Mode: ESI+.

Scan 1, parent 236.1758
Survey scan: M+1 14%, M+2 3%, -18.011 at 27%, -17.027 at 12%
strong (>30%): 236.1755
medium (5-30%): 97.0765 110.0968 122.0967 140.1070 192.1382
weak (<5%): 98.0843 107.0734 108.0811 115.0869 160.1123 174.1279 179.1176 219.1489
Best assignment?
Precursor loses NH3 to 219.1489. Small ions: 115.0869 C5H11N2O+, 110.0968 C7H12N+, 108.0811 C7H10N+, 97.0765 C5H9N2+. No formula scored well. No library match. tR 9.9 min. Collision energy 40.

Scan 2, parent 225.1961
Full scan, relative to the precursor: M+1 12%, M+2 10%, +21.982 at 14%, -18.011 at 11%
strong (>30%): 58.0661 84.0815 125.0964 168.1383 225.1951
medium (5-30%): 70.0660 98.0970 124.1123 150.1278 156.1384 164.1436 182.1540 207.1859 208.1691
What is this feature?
Precursor loses H2O to 207.1859. Small ions: 125.0964 C8H13O+, 124.1123 C8H14N+, 98.0970 C6H12N+, 84.0815 C5H10N+, 70.0660 C4H8N+. Possible markers: 84.0815 (lysine or pipecolate immonium), 70.0660 (proline immonium). No formula scored well. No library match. tR 9.9 min. Collision energy 40.

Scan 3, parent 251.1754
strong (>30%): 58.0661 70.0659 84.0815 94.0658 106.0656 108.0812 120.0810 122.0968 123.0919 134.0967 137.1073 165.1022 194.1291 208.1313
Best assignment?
Small ions: 123.0919 C7H11N2+, 108.0812 C7H10N+, 106.0656 C7H8N+, 84.0815 C5H10N+, 70.0659 C4H8N+. Possible markers: 84.0815 (lysine or pipecolate immonium), 70.0659 (proline immonium). No formula scored well. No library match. The spectrum may be mixed. tR 10.0 min. Collision energy 40.

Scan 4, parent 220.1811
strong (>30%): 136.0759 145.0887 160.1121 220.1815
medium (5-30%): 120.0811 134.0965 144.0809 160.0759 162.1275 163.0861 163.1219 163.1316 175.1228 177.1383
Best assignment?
Ion formula C13H22N3+; adduct and structure open. This ion alone may not settle the call. The spectrum may be mixed. tR 10.4 min. Collision energy 40.

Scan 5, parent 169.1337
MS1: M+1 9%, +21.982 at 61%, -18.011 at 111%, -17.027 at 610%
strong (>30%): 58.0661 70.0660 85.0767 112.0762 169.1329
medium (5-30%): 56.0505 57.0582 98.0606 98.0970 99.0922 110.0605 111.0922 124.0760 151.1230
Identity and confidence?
Precursor loses H2O to 151.1230, C2H7N to 124.0760, C3H9N to 110.0605. Small ions: 112.0762 C6H10NO+, 99.0922 C5H11N2+, 98.0606 C5H8NO+, 85.0767 C4H9N2+, 70.0660 C4H8N+. Possible markers: 70.0660 (proline immonium). No formula scored well. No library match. tR 10.6 min. Collision energy 40.

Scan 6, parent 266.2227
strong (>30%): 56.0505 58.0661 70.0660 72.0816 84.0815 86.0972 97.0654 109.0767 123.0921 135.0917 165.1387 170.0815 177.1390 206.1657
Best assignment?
Small ions: 123.0921 C7H11N2+, 109.0767 C6H9N2+, 97.0654 C6H9O+, 84.0815 C5H10N+, 70.0660 C4H8N+. Possible markers: 84.0815 (lysine or pipecolate immonium), 70.0660 (proline immonium). No formula scored well. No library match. The spectrum may be mixed. tR 10.9 min. Collision energy 40.

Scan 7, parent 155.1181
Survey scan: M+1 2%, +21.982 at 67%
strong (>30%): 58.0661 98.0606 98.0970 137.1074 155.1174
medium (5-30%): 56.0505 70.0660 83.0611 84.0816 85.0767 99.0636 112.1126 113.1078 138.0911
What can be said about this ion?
Precursor loses NH3 to 138.0911, H2O to 137.1074, C2H2O to 113.1078, HNCO to 112.1126. Likely formula C8H14N2O ([M+H]+, ion C8H15N2O+). tR 11.0 min. Collision energy 40.

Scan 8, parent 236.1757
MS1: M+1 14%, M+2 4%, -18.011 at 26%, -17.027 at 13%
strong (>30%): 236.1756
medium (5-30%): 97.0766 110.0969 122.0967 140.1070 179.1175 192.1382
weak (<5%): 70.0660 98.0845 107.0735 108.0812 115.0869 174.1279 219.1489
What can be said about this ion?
Precursor loses NH3 to 219.1489. Ion formula probably C13H22N3O+. This ion alone may not settle the call. tR 11.0 min. Collision energy 40.

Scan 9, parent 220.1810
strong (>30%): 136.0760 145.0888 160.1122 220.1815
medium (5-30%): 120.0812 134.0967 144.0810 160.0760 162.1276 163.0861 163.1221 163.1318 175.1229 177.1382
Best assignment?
Ion formula C13H22N3+; adduct and structure open. This ion alone may not settle the call. The spectrum may be mixed. tR 11.1 min. Collision energy 40.

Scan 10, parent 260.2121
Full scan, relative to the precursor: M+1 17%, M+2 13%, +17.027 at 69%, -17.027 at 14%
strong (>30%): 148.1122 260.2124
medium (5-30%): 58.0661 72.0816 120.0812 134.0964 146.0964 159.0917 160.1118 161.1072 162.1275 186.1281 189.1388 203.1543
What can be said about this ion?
Ion formula probably C16H26N3+. This ion alone may not settle the call. tR 12.1 min. Collision energy 40.

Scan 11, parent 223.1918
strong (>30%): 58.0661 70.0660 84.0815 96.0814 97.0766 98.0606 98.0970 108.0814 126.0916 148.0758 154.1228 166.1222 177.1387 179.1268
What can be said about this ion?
Ion formula probably C12H23N4+. This ion alone may not settle the call. The spectrum may be mixed. tR 12.5 min. Collision energy 40.

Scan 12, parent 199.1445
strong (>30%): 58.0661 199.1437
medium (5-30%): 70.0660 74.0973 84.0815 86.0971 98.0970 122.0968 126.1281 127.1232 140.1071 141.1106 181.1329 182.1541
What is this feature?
Small ions: 127.1232 C7H15N2+, 98.0970 C6H12N+, 86.0971 C5H12N+, 84.0815 C5H10N+, 74.0973 C4H12N+. Possible markers: 86.0971 (leucine or isoleucine immonium), 84.0815 (lysine or pipecolate immonium). No formula scored well. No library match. The spectrum may be mixed. tR 12.9 min. Collision energy 40.

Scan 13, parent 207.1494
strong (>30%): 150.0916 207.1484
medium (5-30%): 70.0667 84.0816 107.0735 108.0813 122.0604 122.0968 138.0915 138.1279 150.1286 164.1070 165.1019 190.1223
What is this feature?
Small ions: 150.1286 C10H16N+, 138.1279 C9H16N+, 122.0604 C7H8NO+, 108.0813 C7H10N+, 84.0816 C5H10N+. Possible markers: 84.0816 (lysine or pipecolate immonium). No formula scored well. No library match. The spectrum may be mixed. tR 13.5 min. Collision energy 40.

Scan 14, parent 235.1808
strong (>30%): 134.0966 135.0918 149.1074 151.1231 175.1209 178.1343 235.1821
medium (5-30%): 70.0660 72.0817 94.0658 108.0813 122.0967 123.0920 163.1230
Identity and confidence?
Small ions: 123.0920 C7H11N2+, 108.0813 C7H10N+, 94.0658 C6H8N+, 72.0817 C4H10N+, 70.0660 C4H8N+. Possible markers: 70.0660 (proline immonium). No formula scored well. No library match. The spectrum may be mixed. tR 13.5 min. Collision energy 40.

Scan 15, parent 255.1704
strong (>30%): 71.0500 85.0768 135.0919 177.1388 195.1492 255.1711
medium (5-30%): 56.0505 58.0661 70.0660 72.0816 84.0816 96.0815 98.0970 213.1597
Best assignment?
Precursor loses C2H4O2 to 195.1492. Small ions: 85.0768 C4H9N2+, 84.0816 C5H10N+, 72.0816 C4H10N+, 71.0500 C4H7O+, 70.0660 C4H8N+. Possible markers: 84.0816 (lysine or pipecolate immonium), 70.0660 (proline immonium). No formula scored well. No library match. The spectrum may be mixed. tR 13.5 min. Collision energy 40.

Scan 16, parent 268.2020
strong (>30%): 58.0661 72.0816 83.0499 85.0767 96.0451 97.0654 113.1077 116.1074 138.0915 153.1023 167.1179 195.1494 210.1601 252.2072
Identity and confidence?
Small ions: 116.1074 C6H14NO+, 113.1077 C6H13N2+, 97.0654 C6H9O+, 96.0451 C5H6NO+, 83.0499 C5H7O+. No formula scored well. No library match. The spectrum may be mixed. tR 13.9 min. Collision energy 40.

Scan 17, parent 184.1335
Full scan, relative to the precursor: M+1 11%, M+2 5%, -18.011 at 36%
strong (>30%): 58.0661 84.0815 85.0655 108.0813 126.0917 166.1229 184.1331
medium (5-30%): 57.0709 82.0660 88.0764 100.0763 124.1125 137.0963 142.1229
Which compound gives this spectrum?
Precursor loses H2O to 166.1229, C2H2O to 142.1229, C2H4O2 to 124.1125. Likely formula C10H17NO2 ([M+H]+, ion C10H18NO2+). tR 14.1 min. Collision energy 40.

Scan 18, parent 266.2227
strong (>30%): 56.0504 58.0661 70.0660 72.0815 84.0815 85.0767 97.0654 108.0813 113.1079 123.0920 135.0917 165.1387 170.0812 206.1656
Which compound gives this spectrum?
Small ions: 113.1079 C6H13N2+, 97.0654 C6H9O+, 84.0815 C5H10N+, 72.0815 C4H10N+, 70.0660 C4H8N+. Possible markers: 84.0815 (lysine or pipecolate immonium), 70.0660 (proline immonium). No formula scored well. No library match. The spectrum may be mixed. tR 14.1 min. Collision energy 40.

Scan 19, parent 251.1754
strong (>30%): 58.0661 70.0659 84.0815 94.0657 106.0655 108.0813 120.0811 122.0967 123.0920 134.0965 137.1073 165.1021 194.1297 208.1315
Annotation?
Ion formula probably C14H23N2O2+. This spectrum alone may not be enough to confirm it. The spectrum may be mixed. tR 14.2 min. Collision energy 40.

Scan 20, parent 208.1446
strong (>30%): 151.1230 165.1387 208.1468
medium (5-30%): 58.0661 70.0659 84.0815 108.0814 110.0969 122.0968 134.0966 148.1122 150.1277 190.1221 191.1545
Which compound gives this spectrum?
Precursor loses HNCO to 165.1387. Ion formula probably C11H18N3O+. This ion alone may not settle the call. The spectrum may be mixed. tR 14.3 min. Collision energy 40.

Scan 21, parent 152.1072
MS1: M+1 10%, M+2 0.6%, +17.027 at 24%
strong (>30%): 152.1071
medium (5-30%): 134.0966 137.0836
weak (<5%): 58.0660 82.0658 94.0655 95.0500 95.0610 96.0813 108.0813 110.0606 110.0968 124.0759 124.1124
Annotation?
Precursor loses CO to 124.1124. Likely formula C9H13NO ([M+H]+, ion C9H14NO+). tR 14.4 min. Collision energy 40.

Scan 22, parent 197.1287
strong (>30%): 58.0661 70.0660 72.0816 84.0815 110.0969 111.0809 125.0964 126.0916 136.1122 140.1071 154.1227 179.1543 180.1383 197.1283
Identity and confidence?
Precursor loses HNCO to 154.1227. Likely formula C10H16N2O2 ([M+H]+, ion C10H17N2O2+). The spectrum may be mixed. tR 14.5 min. Collision energy 40.

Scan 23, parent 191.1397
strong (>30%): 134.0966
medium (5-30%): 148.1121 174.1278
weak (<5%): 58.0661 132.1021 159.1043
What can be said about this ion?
Ion formula probably C8H19N2O3+. This ion alone may not settle the call. Much of the strong signal is not assigned to this ion. The spectrum may be mixed. tR 14.9 min. Collision energy 40.

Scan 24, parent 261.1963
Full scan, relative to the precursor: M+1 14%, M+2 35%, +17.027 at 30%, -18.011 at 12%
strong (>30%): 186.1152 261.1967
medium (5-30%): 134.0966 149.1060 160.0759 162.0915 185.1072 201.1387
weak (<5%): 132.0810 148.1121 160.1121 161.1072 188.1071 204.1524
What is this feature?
Ion formula C16H25N2O+; adduct and structure open. This ion alone may not settle the call. tR 15.7 min. Collision energy 40.

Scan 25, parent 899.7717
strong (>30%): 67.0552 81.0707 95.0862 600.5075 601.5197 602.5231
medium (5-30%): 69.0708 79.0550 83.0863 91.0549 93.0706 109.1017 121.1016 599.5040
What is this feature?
Small ions: 95.0862 C7H11+, 81.0707 C6H9+, 79.0550 C6H7+, 69.0708 C5H9+, 67.0552 C5H7+. No formula scored well. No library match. The spectrum may be mixed. tR 15.7 min. Collision energy 40.

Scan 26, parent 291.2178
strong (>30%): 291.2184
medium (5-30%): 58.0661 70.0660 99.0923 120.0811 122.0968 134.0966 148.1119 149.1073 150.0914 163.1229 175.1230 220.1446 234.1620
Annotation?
Small ions: 99.0923 C5H11N2+, 70.0660 C4H8N+. Possible markers: 70.0660 (proline immonium). No formula scored well. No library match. The spectrum may be mixed. tR 15.9 min. Collision energy 40.

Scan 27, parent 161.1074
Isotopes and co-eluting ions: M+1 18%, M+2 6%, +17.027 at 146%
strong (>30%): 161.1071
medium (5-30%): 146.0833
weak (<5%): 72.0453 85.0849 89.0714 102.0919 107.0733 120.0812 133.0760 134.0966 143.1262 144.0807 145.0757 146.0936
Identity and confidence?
Precursor loses NH3 to 144.0807. Ion formula probably C10H13N2+. This spectrum alone may not be enough to confirm it. tR 15.9 min. Collision energy 40.

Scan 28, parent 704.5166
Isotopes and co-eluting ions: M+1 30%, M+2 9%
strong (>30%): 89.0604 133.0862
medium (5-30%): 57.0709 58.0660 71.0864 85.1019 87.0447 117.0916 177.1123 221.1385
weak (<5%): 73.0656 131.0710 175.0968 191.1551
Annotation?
[M+NH4]+ of C34H70O13; a weak lead is CCCCCCCCCCOCCOCCOCCOCCOCCOCCOCCOCCOCCOCCOCCOCCO or something close to it. Class: Organooxygen compounds. tR 16.2 min. Collision energy 40.
Structure candidates for C34H70O13 [M+NH4]+, most likely first: CCCCCCCCCCOCCOCCOCCOCCOCCOCCOCCOCCOCCOCCOCCOCCO 34%; not listed 66%

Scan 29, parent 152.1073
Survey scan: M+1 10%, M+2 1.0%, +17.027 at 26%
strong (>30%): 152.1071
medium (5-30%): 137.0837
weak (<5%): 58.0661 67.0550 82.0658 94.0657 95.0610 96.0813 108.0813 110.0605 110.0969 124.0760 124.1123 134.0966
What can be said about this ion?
Precursor loses CO to 124.1123, C2H4 to 124.0760. Likely formula C9H13NO ([M+H]+, ion C9H14NO+). tR 16.3 min. Collision energy 40.

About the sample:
Species: Mus musculus
Acquired on: Thermo Q Exactive Plus Orbitrap
Time: 8 weeks post-surgery
Method: positive ion mode, reversed phase C18
Genotype: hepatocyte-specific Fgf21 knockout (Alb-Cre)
Treatment: transverse aortic constriction
Material: heart
This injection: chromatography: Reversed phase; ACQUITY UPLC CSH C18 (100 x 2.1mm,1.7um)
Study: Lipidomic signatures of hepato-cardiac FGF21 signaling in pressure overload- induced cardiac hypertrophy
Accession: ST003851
